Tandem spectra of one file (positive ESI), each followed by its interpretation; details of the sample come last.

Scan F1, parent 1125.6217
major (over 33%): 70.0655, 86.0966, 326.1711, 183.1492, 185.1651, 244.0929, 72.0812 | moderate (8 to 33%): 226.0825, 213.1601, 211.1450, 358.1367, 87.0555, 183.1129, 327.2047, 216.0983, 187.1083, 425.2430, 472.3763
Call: By mass alone: 86.0966 C5H12N+, 72.0812 C4H10N+, 70.0655 C4H8N+. Commonly read as 86.0966 (leucine or isoleucine immonium), 70.0655 (proline immonium), though other structures fit. It comes off at 6.2 min.

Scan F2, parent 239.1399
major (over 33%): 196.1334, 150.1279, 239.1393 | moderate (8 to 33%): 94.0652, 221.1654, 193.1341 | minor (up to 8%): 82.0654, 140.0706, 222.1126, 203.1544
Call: Tentative composition C15H20NaO+. This ion alone may not settle the call. Some main peaks are unassigned, so the spectrum may be mixed. It comes off at 6.5 min.

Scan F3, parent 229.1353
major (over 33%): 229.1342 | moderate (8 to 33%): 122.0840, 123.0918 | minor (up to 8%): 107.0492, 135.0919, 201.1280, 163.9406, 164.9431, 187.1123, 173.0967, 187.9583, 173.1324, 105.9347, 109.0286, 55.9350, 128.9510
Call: By mass alone: 135.0919 C8H11N2+, 123.0918 C7H11N2+, 107.0492 C7H7O+. It comes off at 6.6 min.

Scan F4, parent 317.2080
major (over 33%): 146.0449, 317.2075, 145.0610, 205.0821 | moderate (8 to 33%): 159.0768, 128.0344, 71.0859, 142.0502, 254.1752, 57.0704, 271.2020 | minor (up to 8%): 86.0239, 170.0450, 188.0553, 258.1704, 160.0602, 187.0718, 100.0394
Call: Tentative composition C18H30NaO3+. This ion alone may not settle the call. It comes off at 7.2 min.

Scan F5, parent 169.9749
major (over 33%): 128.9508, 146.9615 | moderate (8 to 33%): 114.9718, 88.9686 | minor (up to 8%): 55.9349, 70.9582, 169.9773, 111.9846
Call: Reads as inorganic or metal-containing ion. It comes off at 7.7 min.

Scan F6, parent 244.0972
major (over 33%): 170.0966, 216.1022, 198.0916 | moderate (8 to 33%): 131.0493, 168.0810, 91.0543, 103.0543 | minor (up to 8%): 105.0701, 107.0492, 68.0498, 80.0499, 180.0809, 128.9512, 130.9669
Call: Neutral losses: CO to 216.1022, CH2O2 to 198.0916, C2H2O3 to 170.0966. Fragment formulas: 216.1022 C13H14NO2+, 198.0916 C13H12NO+, 170.0966 C12H12N+. [M+H]+ of C14H13NO3, probably 2-(2-formylpyrrol-1-yl)-3-phenylpropanoic acid, O=Cc1cccn1C(Cc1ccccc1)C(=O)O. It comes off at 7.9 min.
Possible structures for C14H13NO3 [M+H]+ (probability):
2-(2-formylpyrrol-1-yl)-3-phenylpropanoic acid, O=Cc1cccn1C(Cc1ccccc1)C(=O)O (0.71)
O=C(O)C1=CCC2C(Cc3ccccc3)C(=O)N12 (0.04)
not listed (0.25)

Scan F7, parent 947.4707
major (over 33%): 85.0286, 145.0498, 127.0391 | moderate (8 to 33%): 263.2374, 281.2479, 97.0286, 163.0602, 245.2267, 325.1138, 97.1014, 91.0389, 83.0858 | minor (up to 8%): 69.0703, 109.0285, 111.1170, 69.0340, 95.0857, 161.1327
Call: Main product ions: 281.2479 C18H33O2+, 263.2374 C18H31O+, 145.0498 C6H9O4+, 127.0391 C6H7O3+, 97.0286 C5H5O2+, 85.0286 C4H5O2+. Tentative composition C42H75O23+. It comes off at 8.1 min.

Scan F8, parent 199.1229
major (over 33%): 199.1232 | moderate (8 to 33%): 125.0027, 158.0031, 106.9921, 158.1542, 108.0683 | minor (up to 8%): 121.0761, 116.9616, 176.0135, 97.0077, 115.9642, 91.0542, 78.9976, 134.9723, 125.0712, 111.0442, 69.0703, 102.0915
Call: Neutral losses: C6H6 to 121.0761. By mass alone: 121.0761 C7H9N2+, 91.0542 C7H7+, 69.0703 C5H9+. It comes off at 8.4 min.

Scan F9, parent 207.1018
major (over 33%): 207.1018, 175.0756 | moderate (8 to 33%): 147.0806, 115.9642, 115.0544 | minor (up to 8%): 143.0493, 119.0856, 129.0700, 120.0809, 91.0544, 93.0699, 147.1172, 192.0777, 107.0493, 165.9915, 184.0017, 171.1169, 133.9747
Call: Neutral losses: CH4O to 175.0756, C2H4O2 to 147.0806. By mass alone: 129.0700 C10H9+, 119.0856 C9H11+, 115.0544 C9H7+. It comes off at 9.1 min.

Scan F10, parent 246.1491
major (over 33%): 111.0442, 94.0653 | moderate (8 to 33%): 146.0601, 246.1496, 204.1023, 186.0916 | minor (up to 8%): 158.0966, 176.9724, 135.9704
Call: Neutral losses: C3H6 to 204.1023. Fragment formulas: 204.1023 C12H14NO2+, 186.0916 C12H12NO+, 158.0966 C11H12N+, 146.0601 C9H8NO+, 111.0442 C6H7O2+, 94.0653 C6H8N+. C15H20NO2+; most likely C15H19NO2 as [M+H]+. No structure assigned. It comes off at 10.1 min.

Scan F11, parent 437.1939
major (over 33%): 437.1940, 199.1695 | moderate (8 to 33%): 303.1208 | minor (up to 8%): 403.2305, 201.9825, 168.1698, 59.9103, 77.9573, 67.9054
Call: Main product ions: 303.1208 C15H20NaO5+, 199.1695 C12H23O2+. C24H30NaO6+; most likely C24H30O6 as [M+Na]+. No structure assigned. It comes off at 10.7 min.
Possible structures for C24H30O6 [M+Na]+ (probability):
Eplerenone, COC(=O)C1CC2=CC(=O)CCC2(C)C23OC2CC2(C)C(CCC24CCC(=O)O4)C13 (0.16)
not listed (0.84)

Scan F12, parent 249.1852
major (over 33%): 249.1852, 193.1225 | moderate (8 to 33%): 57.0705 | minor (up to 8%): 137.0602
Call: Neutral losses: C4H8 to 193.1225. [M+H]+ of C16H24O2, probably 3',5'-Bis(tert-butyl)-4'-hydroxyacetophenone, CC(=O)c1cc(C(C)(C)C)c(O)c(C(C)(C)C)c1. It comes off at 11.0 min.
Possible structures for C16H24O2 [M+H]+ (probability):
3',5'-Bis(tert-butyl)-4'-hydroxyacetophenone, CC(=O)c1cc(C(C)(C)C)c(O)c(C(C)(C)C)c1 (0.76)
1-(3,5-ditert-butyl-2-hydroxyphenyl)ethanone, CC(=O)c1cc(C(C)(C)C)cc(C(C)(C)C)c1O (0.03)
7-tert-butyl-2,2,8-trimethyl-3,4-dihydrochromen-6-ol, Cc1c2c(cc(O)c1C(C)(C)C)CCC(C)(C)O2 (0.03)
not listed (0.18)

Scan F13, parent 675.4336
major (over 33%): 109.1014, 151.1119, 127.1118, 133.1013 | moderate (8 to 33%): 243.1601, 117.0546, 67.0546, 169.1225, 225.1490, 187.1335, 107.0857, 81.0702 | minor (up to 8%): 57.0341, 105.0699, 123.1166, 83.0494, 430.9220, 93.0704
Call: By mass alone: 151.1119 C10H15O+, 127.1118 C8H15O+, 109.1014 C8H13+. Ranked ion formulas (unconfirmed): C35H63O12+ (97% of fragment height). It comes off at 11.2 min.

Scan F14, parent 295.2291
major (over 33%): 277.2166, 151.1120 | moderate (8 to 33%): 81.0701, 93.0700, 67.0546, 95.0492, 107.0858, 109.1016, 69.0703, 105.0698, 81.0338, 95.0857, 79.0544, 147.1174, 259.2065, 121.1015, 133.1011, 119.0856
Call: By mass alone: 93.0700 C7H9+, 81.0701 C6H9+, 67.0546 C5H7+. It comes off at 11.2 min.

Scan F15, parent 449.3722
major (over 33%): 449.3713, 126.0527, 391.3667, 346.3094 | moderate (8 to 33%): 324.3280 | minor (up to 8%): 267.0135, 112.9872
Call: Assigned ions: 391.3667 C23H48N2NaO+, 324.3280 C21H42NO+, 126.0527 C4H9NNaO2+. [M+Na]+ of C25H50N2O3; a weak lead is carboxymethyl-dimethyl-[3-(octadecanoylamino)propyl]azanium, CCCCCCCCCCCCCCCCCC(=O)NCCC[N+](C)(C)CC(=O)[O-] or something close to it. It comes off at 11.3 min.
Possible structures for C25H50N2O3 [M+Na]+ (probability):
carboxymethyl-dimethyl-[3-(octadecanoylamino)propyl]azanium, CCCCCCCCCCCCCCCCCC(=O)NCCC[N+](C)(C)CC(=O)[O-] (0.58)
not listed (0.42)

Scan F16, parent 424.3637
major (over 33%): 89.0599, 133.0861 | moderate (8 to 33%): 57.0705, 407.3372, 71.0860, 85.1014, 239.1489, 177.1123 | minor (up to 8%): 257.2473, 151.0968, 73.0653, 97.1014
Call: Neutral losses: NH3 to 407.3372. Fragment formulas: 407.3372 C22H47O6+, 239.1489 C10H23O6+, 85.1014 C6H13+, 71.0860 C5H11+, 57.0705 C4H9+. Likely Laureth-5, CCCCCCCCCCCCOCCOCCOCCOCCOCCO or a close isomer (C22H46O6, [M+NH4]+). It comes off at 11.5 min.
Possible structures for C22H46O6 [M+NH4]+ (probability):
Laureth-5, CCCCCCCCCCCCOCCOCCOCCOCCOCCO (0.80)
not listed (0.20)

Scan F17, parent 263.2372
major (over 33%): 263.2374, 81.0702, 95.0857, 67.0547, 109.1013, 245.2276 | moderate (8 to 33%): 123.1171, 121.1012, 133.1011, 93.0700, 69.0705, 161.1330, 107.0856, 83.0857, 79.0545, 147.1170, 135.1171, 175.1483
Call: Neutral losses: H2O to 245.2276. Fragments: 245.2276 C18H29+, 123.1171 C9H15+, 109.1013 C8H13+, 95.0857 C7H11+, 81.0702 C6H9+, 67.0547 C5H7+. Composition C18H31O+; not identified further. Class: Fatty Acyls. It comes off at 11.6 min.

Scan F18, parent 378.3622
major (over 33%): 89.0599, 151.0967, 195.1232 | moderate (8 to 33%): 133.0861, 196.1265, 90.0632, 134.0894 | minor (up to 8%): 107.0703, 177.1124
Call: By mass alone: 151.0967 C6H15O4+, 133.0861 C6H13O3+, 89.0599 C4H9O2+. Commonly read as 133.0861 (polyethylene glycol unit), 89.0599 (polyethylene glycol unit), though other structures fit. It comes off at 11.7 min.

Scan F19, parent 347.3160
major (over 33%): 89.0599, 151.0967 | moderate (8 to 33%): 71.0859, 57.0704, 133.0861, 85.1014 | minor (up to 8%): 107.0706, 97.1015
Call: Fragment formulas: 151.0967 C6H15O4+, 107.0706 C4H11O3+, 85.1014 C6H13+, 71.0859 C5H11+, 57.0704 C4H9+. Likely 2-[2-(2-tetradecoxyethoxy)ethoxy]ethanol, CCCCCCCCCCCCCCOCCOCCOCCO or a close isomer (C20H42O4, [M+H]+). Class: Organooxygen compounds. It comes off at 12.0 min.
Possible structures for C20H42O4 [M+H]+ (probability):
2-[2-(2-tetradecoxyethoxy)ethoxy]ethanol, CCCCCCCCCCCCCCOCCOCCOCCO (0.71)
not listed (0.29)

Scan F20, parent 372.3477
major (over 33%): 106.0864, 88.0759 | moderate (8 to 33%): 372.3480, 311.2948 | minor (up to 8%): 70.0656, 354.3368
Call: Main product ions: 106.0864 C4H12NO2+, 88.0759 C4H10NO+. Likely N,N-bis(2-hydroxyethyl)octadecanamide, CCCCCCCCCCCCCCCCCC(=O)N(CCO)CCO or a close isomer (C22H45NO3, [M+H]+). Class: Fatty Acyls. It comes off at 12.0 min.
Possible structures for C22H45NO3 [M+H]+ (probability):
N,N-bis(2-hydroxyethyl)octadecanamide, CCCCCCCCCCCCCCCCCC(=O)N(CCO)CCO (0.77)
not listed (0.23)

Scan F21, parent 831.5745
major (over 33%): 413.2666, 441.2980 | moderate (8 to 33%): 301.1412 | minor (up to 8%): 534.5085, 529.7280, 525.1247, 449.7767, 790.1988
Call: [2M+Na]+ of C25H40O4; a weak lead is 2-O-(7-methyloctyl) 1-O-octyl benzene-1,2-dicarboxylate, CCCCCCCCOC(=O)c1ccccc1C(=O)OCCCCCCC(C)C or something close to it. This ion alone may not settle the call. It comes off at 12.5 min.

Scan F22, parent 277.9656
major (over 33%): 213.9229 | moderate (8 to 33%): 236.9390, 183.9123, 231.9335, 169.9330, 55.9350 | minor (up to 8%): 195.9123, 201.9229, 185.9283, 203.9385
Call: Reads as inorganic or metal-containing ion. It comes off at 15.0 min.

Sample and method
Mass spectrometer: Q Exactive
This injection: material: Fries; method: reverse phase C18, positive ESI, Q Exactive; extract: methanol-water 1:1
Study: Burger ingredients common human diet
